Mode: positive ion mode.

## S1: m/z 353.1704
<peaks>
mz:353.1722 int:100 (C17H25N2O6+ precursor)
mz:335.1230 int:4
mz:263.1392 int:3
mz:227.1393 int:4 (C11H19N2O3+)
mz:213.1241 int:56 (C10H17N2O3+)
mz:199.1082 int:3 (C9H15N2O3+)
mz:195.1132 int:11 (C10H15N2O2+)
mz:177.1028 int:13 (C10H13N2O+)
mz:135.0923 int:6 (C8H11N2+)
mz:123.0920 int:4 (C7H11N2+)
mz:123.0446 int:14 (C7H7O2+)
mz:110.0718 int:3
mz:95.0499 int:9 (C6H7O+)
mz:84.0453 int:2 (C4H6NO+)
mz:70.0661 int:3 (C4H8N+)
mz:67.0550 int:3 (C5H7+)
</peaks>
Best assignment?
Best ion formula, uncertain: C17H25N2O6+. Estimated probability 0.53. RT 287 s.

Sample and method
Source given for the study: cereal vinegar sediment (food)
Acquired on: Q Exactive HF-X
Study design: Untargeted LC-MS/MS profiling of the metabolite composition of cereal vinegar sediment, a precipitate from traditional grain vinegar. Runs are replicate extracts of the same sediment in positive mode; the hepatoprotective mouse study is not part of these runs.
Material: cereal vinegar sediment
Extract: 80% methanol
Method: positive mode, HSS T3, Q Exactive HF-X
Title: LC-MS raw data for cereal vinegar sediments
Tags: cereal vinegar sediment, LC-MS
